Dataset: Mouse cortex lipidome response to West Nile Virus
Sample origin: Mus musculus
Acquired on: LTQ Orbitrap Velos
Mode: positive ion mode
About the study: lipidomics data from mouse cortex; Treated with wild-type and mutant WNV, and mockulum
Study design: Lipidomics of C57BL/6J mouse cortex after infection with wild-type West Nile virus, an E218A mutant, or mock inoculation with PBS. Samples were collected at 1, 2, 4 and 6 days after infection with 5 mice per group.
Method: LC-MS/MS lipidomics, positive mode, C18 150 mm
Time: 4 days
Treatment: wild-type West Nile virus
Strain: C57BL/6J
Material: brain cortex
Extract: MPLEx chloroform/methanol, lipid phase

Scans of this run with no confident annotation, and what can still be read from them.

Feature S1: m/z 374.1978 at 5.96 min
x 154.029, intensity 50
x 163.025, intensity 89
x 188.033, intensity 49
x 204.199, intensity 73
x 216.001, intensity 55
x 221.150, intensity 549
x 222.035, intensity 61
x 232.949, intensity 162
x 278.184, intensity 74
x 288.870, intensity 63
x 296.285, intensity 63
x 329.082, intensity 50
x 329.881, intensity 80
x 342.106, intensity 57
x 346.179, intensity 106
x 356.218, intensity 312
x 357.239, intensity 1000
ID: Tentative composition C21H29ClN3O+. This ion alone may not settle the call.

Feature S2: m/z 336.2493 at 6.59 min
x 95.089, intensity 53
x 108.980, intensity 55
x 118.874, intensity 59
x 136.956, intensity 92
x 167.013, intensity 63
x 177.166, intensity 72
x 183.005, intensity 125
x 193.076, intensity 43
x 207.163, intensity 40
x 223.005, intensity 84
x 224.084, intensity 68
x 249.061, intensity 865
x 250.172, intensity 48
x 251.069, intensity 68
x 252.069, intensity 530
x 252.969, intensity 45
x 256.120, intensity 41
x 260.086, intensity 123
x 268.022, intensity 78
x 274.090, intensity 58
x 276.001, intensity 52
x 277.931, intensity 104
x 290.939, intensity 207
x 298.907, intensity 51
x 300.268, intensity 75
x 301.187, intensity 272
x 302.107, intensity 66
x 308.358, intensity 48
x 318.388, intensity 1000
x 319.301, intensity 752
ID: Tentative composition C18H35NNaO3+. This ion alone may not settle the call.

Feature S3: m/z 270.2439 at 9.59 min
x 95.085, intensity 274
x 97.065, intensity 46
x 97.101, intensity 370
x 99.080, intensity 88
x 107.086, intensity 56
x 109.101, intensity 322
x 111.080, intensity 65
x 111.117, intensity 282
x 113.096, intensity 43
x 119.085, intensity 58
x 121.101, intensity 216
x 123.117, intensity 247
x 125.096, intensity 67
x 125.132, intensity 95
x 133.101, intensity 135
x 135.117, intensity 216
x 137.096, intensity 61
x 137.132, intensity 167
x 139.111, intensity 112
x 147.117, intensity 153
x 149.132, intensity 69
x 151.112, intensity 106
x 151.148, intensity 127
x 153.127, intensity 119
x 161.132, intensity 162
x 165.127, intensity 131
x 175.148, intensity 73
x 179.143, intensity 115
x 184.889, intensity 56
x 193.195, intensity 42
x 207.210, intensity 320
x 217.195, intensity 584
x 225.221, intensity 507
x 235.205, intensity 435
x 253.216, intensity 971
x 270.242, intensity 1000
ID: Fragments with one fitting formula: 123.117 C9H15+, 111.117 C8H15+, 109.101 C8H13+, 97.101 C7H13+, 95.085 C7H11+.

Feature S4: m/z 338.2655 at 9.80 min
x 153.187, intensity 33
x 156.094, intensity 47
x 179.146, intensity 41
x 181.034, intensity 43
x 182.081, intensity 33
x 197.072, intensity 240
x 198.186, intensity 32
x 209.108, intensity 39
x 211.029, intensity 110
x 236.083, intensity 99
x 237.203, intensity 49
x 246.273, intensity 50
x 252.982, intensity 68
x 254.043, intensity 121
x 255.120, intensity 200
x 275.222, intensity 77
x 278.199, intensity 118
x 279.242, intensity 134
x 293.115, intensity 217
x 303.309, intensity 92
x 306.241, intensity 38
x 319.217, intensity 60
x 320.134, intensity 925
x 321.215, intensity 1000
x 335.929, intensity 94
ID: The ion is C18H37NNaO3+. This ion alone may not settle the call.

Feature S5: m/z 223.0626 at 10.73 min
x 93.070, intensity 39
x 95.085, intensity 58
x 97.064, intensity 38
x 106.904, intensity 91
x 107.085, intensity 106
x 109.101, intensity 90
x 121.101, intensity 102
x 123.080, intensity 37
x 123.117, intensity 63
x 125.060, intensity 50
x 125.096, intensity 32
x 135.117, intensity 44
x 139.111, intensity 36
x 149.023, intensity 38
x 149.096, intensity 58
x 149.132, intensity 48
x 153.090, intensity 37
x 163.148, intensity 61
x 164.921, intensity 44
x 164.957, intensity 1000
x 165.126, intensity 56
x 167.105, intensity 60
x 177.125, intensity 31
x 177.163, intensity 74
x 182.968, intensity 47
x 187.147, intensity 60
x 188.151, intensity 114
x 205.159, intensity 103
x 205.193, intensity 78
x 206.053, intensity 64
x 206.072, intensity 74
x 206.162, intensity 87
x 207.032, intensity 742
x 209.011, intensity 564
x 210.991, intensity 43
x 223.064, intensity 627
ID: Fragments with one fitting formula: 107.085 C8H11+, 95.085 C7H11+.

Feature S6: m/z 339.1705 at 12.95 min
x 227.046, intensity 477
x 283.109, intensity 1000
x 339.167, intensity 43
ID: Neutral losses: C4H8 to 283.109. Formula candidates: C18H28O4P+ 0.28; C23H24NaO+ 0.16.

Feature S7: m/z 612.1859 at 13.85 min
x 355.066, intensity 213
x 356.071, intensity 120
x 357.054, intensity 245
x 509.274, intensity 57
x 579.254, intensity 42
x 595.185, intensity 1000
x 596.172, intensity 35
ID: Formula candidates: C22H34N3O17+ 0.30.

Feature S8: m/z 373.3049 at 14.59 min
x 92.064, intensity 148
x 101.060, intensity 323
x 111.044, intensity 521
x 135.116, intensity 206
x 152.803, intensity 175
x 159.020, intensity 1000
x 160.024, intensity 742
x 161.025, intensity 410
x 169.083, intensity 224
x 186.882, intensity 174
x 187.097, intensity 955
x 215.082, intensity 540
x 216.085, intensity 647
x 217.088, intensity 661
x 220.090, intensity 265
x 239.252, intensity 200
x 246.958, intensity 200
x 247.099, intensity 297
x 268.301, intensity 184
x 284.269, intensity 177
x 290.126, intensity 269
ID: Fragments with one fitting formula: 135.116 C10H15+, 111.044 C6H7O2+, 101.060 C5H9O2+.

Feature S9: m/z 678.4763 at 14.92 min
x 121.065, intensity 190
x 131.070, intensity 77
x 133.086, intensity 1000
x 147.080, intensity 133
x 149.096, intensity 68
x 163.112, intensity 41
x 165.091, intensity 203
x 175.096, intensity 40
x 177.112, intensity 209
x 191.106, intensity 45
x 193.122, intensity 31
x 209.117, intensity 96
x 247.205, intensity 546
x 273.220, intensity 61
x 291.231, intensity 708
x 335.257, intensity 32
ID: Peaks explained: 291.231 C19H31O2+, 247.205 C17H27O+, 177.112 C8H17O4+, 165.091 C10H13O2+, 133.086 C6H13O3+, 121.065 C8H9O+. Tentatively CCCCCCCCCc1ccc(OCCOCCOCCOCCOCCOCCOCCOCCOCCOCCO)cc1 or a related isomer (C35H64O11, [M+NH4]+). Confidence 0.53.
Possible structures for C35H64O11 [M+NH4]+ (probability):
  CCCCCCCCCc1ccc(OCCOCCOCCOCCOCCOCCOCCOCCOCCOCCO)cc1 0.34
  CC(C)CC(C)CC(C)c1ccc(OCCOCCOCCOCCOCCOCCOCCOCCOCCOCCO)cc1 0.06
  CCC(C)CCC(CC)c1ccc(OCCOCCOCCOCCOCCOCCOCCOCCOCCOCCO)cc1 0.06
  CCCCCCC(C)(C)c1ccc(OCCOCCOCCOCCOCCOCCOCCOCCOCCOCCO)cc1 0.04
  CC(C)CCCCCCc1ccc(OCCOCCOCCOCCOCCOCCOCCOCCOCCOCCO)cc1 0.03
  something else 0.47

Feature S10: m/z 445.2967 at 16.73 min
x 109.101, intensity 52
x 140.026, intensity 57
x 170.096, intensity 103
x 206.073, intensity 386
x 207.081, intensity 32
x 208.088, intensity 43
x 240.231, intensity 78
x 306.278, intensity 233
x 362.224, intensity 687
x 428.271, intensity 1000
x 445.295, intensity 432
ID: Neutral losses: NH3 to 428.271. Fragments with one fitting formula: 170.096 C12H12N+, 109.101 C8H13+. Formula candidates: C27H42ClN2O+ 0.41; C25H41N4OS+ 0.28.

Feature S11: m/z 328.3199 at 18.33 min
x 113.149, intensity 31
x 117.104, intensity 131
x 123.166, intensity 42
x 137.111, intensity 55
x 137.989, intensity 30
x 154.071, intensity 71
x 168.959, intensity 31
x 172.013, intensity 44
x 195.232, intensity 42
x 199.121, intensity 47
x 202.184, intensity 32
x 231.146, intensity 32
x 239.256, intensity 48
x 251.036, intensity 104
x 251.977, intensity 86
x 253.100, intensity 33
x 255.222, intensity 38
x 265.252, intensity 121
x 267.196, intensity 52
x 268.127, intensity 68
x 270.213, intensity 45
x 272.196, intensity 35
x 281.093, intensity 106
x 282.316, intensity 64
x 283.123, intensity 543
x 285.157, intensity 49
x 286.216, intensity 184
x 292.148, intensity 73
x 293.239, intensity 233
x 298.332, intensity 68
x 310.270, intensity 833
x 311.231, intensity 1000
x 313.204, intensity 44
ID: Peaks explained: 282.316 C19H40N+, 265.252 C18H33O+. Tentative composition C20H42NO2+. Some main peaks are unassigned, so the spectrum may be mixed.

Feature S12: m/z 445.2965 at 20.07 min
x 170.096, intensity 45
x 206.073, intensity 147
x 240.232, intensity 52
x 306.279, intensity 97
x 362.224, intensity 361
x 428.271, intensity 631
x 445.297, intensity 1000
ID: Neutral losses: NH3 to 428.271. Formula candidates: C27H42ClN2O+ 0.61; C25H41N4OS+ 0.23. If right, neutral C27H41ClN2O, [M+H]+. If C27H42ClN2O+: peaks explained: 428.271 C27H39ClNO+, 362.224 C22H33ClNO+, 306.279 C20H36NO+, 240.232 C15H30NO+, 206.073 C12H13ClN+, 170.096 C12H12N+.

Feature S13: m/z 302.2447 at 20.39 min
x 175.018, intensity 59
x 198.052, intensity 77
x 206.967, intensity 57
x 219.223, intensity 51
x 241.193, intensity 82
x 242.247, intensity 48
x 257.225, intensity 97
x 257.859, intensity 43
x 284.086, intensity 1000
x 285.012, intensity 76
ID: The ion is C18H33NNaO+. This ion alone may not settle the call.

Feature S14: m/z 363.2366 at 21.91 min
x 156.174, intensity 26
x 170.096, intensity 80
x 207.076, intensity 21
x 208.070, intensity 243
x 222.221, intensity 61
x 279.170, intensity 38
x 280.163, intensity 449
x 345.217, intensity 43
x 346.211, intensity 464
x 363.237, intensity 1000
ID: Neutral losses: NH3 to 346.211. Fragments with one fitting formula: 156.174 C10H22N+.

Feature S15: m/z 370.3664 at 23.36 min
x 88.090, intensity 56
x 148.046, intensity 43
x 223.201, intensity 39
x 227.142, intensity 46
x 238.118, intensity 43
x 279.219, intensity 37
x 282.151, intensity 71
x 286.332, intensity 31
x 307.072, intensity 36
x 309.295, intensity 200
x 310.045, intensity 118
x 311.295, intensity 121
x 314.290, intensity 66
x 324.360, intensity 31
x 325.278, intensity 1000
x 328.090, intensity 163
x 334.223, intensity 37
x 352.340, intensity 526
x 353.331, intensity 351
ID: Tentative composition C23H48NO2+. Some main peaks are unassigned, so the spectrum may be mixed.

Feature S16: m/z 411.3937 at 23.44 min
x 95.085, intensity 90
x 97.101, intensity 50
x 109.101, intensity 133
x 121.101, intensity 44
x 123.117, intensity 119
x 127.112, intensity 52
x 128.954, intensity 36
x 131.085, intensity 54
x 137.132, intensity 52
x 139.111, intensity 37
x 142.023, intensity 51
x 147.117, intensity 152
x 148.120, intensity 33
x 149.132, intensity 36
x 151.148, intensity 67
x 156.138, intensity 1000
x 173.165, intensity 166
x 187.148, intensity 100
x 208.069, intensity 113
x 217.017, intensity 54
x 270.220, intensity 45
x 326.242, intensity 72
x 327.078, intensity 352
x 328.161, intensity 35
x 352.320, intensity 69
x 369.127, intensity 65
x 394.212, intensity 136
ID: Fragments with one fitting formula: 173.165 C9H21N2O+, 156.138 C9H18NO+, 147.117 C11H15+, 123.117 C9H15+, 109.101 C8H13+.
